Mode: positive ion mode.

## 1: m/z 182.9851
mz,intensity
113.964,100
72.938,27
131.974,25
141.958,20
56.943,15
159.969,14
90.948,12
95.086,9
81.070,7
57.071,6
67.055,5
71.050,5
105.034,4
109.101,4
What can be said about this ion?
Likely inorganic or metal-containing ion. (p = 0.80). RT 1.0 min.

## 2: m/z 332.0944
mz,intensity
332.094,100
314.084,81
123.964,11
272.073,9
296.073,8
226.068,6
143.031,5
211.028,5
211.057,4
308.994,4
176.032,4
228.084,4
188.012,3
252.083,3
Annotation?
Tentatively CC(=O)NC1CC(O)(C(=O)O)OC(C(O)C(O)CO)C1O or a related isomer (C11H19NO9, [M+Na]+). (p = 0.52). RT 1.2 min.
Possible structures for C11H19NO9 [M+Na]+ (probability): N-acetylneuraminate, CC(=O)NC1C(O)CC(O)(C(=O)O)OC1C(O)C(O)CO, p=0.30 | CC(=O)NC1CC(O)(C(=O)O)OC(C(O)C(O)CO)C1O, p=0.03 | none of these, p=0.67
Peak assignments: 332.094 = C11H19NNaO9+ precursor | 314.084 = C11H17NNaO8+ | 272.073 = C9H15NNaO7+ | 252.083 = C10H15NNaO5+ | 228.084 = C8H15NNaO5+ | 226.068 = C8H13NNaO5+ | 211.057 = C8H12NaO5+ | 143.031 = C4H8NaO4+

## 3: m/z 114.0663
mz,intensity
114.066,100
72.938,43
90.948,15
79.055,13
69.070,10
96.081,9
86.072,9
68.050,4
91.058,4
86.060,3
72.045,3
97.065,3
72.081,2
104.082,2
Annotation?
Composition C4H8N3O+; not identified further. RT 1.4 min.

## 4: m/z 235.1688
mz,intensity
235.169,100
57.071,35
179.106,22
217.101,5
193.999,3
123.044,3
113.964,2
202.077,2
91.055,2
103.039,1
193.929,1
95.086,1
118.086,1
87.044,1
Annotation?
Tentatively 3,5-Ditert-butyl-4-hydroxybenzaldehyde, CC(C)(C)c1cc(C=O)cc(C(C)(C)C)c1O or a related isomer (C15H22O2, [M+H]+). (p = 0.57). RT 1.3 min.
Possible structures for C15H22O2 [M+H]+ (probability): 3,5-Ditert-butyl-4-hydroxybenzaldehyde, CC(C)(C)c1cc(C=O)cc(C(C)(C)C)c1O, p=0.47 | 3,5-Di-tert-butylsalicylaldehyde, CC(C)(C)c1cc(C=O)c(O)c(C(C)(C)C)c1, p=0.06 | none of these, p=0.47
Peak assignments: 235.169 = C15H23O2+ precursor | 179.106 = C11H15O2+ | 123.044 = C7H7O2+ | 91.055 = C7H7+ | 57.071 = C4H9+

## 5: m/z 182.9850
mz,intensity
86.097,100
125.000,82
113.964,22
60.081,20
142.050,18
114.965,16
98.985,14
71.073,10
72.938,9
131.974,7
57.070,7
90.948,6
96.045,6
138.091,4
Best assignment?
Likely inorganic or metal-containing ion. This scan alone may not settle the call. (p = 0.78). RT 1.4 min.

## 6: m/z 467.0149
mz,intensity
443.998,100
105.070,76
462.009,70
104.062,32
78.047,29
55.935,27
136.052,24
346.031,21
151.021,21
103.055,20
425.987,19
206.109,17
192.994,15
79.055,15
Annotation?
Probably not a sample metabolite as such: iron adduct ion, FeC17H17NO11+. (p = 0.57). RT 1.4 min.

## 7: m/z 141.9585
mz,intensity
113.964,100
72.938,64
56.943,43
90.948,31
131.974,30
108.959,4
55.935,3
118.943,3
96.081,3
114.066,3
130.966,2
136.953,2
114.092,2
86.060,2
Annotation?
Likely inorganic or metal-containing ion. (p = 0.80). RT 1.1 min.

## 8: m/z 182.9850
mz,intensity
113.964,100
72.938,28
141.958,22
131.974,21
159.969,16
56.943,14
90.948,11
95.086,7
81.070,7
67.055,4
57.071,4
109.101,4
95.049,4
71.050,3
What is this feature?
Likely inorganic or metal-containing ion. (p = 0.80). RT 1.4 min.

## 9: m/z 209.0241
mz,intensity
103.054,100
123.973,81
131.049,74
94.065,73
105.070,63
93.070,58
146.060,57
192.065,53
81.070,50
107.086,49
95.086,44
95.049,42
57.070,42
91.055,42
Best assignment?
Composition C8H10NaO3S+; not identified further. This ion alone may not settle the call. RT 1.1 min.

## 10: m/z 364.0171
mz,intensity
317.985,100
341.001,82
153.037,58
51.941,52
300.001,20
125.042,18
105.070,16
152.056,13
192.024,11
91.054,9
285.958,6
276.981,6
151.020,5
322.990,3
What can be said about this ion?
Precursor loses CH2O2 + H2O to 300.001. Low-mass fragments fit 105.070 C8H9+, 91.054 C7H7+. RT 1.2 min.

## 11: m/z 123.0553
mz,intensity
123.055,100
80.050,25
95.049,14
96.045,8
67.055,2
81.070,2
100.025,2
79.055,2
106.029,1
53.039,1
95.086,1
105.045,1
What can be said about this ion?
Tentatively Nicotinamide, NC(=O)c1cccnc1 or a related isomer (C6H6N2O, [M+H]+). Class: Pyridines and derivatives. (p = 0.68). RT 1.4 min.
Possible structures for C6H6N2O [M+H]+ (probability): Nicotinamide, NC(=O)c1cccnc1, p=0.42 | none of these, p=0.58
Peak assignments: 123.055 = C6H7N2O+ precursor | 106.029 = C6H4NO+ | 96.045 = C5H6NO+ | 80.050 = C5H6N+ | 67.055 = C5H7+ | 53.039 = C4H5+

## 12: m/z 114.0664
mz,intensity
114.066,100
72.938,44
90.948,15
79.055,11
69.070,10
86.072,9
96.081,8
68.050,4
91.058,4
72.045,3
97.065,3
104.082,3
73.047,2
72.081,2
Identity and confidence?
Composition C4H8N3O+; not identified further. RT 1.0 min.

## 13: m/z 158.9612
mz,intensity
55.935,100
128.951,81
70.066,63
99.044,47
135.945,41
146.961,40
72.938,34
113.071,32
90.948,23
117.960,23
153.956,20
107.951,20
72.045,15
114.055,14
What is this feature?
Likely inorganic or metal-containing ion. (p = 0.80). RT 1.0 min.

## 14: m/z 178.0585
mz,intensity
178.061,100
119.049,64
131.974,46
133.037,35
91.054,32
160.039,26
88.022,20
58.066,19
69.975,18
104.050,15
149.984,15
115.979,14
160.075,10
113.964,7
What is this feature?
Precursor loses CH3NO to 133.037. Low-mass fragments fit 58.066 C3H8N+. RT 1.4 min.

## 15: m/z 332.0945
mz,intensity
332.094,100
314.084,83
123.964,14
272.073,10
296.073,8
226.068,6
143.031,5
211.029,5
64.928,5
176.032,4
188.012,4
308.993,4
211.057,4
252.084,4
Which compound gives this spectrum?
Tentatively CC(=O)NC1CC(O)(C(=O)O)OC(C(O)C(O)CO)C1O or a related isomer (C11H19NO9, [M+Na]+). Class: Organooxygen compounds. (p = 0.51). RT 1.1 min.
Possible structures for C11H19NO9 [M+Na]+ (probability): N-acetylneuraminate, CC(=O)NC1C(O)CC(O)(C(=O)O)OC1C(O)C(O)CO, p=0.30 | CC(=O)NC1CC(O)(C(=O)O)OC(C(O)C(O)CO)C1O, p=0.03 | none of these, p=0.67
Peak assignments: 332.094 = C11H19NNaO9+ precursor | 314.084 = C11H17NNaO8+ | 272.073 = C9H15NNaO7+ | 252.084 = C10H15NNaO5+ | 226.068 = C8H13NNaO5+ | 211.057 = C8H12NaO5+ | 143.031 = C4H8NaO4+

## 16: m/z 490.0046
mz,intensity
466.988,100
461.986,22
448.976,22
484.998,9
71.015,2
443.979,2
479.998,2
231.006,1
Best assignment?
Likely inorganic or metal-containing ion. (p = 0.80). RT 1.4 min.

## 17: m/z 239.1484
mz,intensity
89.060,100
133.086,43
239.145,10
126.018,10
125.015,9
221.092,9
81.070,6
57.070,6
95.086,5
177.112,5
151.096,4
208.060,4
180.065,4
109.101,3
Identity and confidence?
[M+H]+ of C10H22O6; probably pentaethylene glycol, OCCOCCOCCOCCOCCO or a near isomer. Class: Organooxygen compounds. (p = 0.81). RT 1.3 min.
Possible structures for C10H22O6 [M+H]+ (probability): pentaethylene glycol, OCCOCCOCCOCCOCCO, p=0.43 | none of these, p=0.57
Peak assignments: 177.112 = C8H17O4+ | 151.096 = C6H15O4+ | 95.086 = C7H11+ | 89.060 = C4H9O2+ | 81.070 = C6H9+ | 57.070 = C4H9+

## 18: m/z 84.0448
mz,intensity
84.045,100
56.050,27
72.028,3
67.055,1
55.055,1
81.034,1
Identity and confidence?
Precursor loses CO to 56.050. Low-mass fragments fit 56.050 C3H6N+. RT 1.3 min.

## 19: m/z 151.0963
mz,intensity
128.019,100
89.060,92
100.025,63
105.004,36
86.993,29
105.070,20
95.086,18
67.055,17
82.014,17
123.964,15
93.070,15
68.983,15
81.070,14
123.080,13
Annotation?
Composition C6H15O4+; not identified further. Some main peaks are unassigned, so the spectrum may be mixed. RT 1.4 min.

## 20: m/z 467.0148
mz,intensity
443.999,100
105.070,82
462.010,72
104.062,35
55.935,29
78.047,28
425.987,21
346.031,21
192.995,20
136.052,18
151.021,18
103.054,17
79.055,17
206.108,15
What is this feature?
Probably not a sample metabolite as such: iron adduct ion, FeC17H17NO11+. (p = 0.57). RT 1.2 min.

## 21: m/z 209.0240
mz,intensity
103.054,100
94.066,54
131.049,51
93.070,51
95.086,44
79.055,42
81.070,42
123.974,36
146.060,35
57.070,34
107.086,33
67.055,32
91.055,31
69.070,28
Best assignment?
Ion C8H10NaO3S+, likely [M+Na]+ of C8H10O3S; structure open. Class: Benzene and substituted derivatives. This ion alone may not settle the call. (p = 0.90). RT 1.3 min.
Peak assignments: 103.054 = C8H7+ | 93.070 = C7H9+ | 91.055 = C7H7+ | 81.070 = C6H9+ | 79.055 = C6H7+ | 69.070 = C5H9+ | 67.055 = C5H7+ | 57.070 = C4H9+

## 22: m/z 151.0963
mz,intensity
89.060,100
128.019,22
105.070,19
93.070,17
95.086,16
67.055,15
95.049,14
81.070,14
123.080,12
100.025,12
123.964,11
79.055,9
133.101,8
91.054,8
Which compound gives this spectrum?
Ion C6H15O4+, likely [M+H]+ of C6H14O4; structure open. RT 1.0 min.

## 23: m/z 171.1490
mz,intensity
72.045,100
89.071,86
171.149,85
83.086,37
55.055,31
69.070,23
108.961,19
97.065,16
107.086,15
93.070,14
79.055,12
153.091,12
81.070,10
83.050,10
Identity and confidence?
Tentatively 3-Cyclohexyl-1,1-dimethylurea, CN(C)C(=O)NC1CCCCC1 (C9H18N2O, [M+H]+). (p = 0.55). RT 1.1 min.
Possible structures for C9H18N2O [M+H]+ (probability): 3-Cyclohexyl-1,1-dimethylurea, CN(C)C(=O)NC1CCCCC1, p=0.55 | none of these, p=0.45
Peak assignments: 171.149 = C9H19N2O+ precursor | 107.086 = C8H11+ | 97.065 = C6H9O+ | 93.070 = C7H9+ | 89.071 = C3H9N2O+ | 83.086 = C6H11+ | 83.050 = C5H7O+ | 81.070 = C6H9+ | 79.055 = C6H7+ | 72.045 = C3H6NO+ | 69.070 = C5H9+ | 55.055 = C4H7+

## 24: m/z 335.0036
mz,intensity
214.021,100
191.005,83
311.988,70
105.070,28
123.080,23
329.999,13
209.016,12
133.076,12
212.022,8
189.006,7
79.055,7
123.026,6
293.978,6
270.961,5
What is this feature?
Probably not a sample metabolite as such: calcium adduct ion, CaC15H9N3O2S+. (p = 0.50). RT 1.2 min.

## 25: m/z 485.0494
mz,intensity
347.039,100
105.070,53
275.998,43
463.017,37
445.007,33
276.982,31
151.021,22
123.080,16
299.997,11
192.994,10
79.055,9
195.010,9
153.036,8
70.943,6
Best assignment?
Low-mass fragments fit 123.080 C8H11O+, 105.070 C8H9+, 79.055 C6H7+. RT 1.1 min.

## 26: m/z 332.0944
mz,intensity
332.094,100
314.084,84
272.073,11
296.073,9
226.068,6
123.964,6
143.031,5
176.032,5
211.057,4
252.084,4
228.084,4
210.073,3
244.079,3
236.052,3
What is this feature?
Tentatively CC(=O)NC1CC(O)(C(=O)O)OC(C(O)C(O)CO)C1O or a related isomer (C11H19NO9, [M+Na]+). Class: Organooxygen compounds. (p = 0.52). RT 1.4 min.
Possible structures for C11H19NO9 [M+Na]+ (probability): N-acetylneuraminate, CC(=O)NC1C(O)CC(O)(C(=O)O)OC1C(O)C(O)CO, p=0.30 | CC(=O)NC1CC(O)(C(=O)O)OC(C(O)C(O)CO)C1O, p=0.03 | none of these, p=0.67
Peak assignments: 332.094 = C11H19NNaO9+ precursor | 314.084 = C11H17NNaO8+ | 272.073 = C9H15NNaO7+ | 252.084 = C10H15NNaO5+ | 228.084 = C8H15NNaO5+ | 226.068 = C8H13NNaO5+ | 211.057 = C8H12NaO5+ | 143.031 = C4H8NaO4+

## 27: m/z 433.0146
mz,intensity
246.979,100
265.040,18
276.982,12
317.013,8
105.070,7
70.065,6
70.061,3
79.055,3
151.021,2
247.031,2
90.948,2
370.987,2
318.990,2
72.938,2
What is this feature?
Low-mass fragments fit 105.070 C8H9+, 70.065 C4H8N+. RT 1.3 min.

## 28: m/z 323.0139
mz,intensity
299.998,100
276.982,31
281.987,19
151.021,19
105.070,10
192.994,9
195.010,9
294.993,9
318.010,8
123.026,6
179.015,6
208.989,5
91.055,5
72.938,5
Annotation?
Probably not a sample metabolite as such: iron adduct ion, FeC12H15N2O3S+. (p = 0.56). RT 1.4 min.

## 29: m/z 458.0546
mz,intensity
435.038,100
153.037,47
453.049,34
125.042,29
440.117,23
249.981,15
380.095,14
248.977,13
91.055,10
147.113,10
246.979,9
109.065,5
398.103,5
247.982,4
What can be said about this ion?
Low-mass fragments fit 147.113 C6H15N2O2+, 109.065 C7H9O+, 91.055 C7H7+. RT 1.3 min.

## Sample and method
Instrument: q-exactive plus
Run details: run type: pooled QC
Dataset: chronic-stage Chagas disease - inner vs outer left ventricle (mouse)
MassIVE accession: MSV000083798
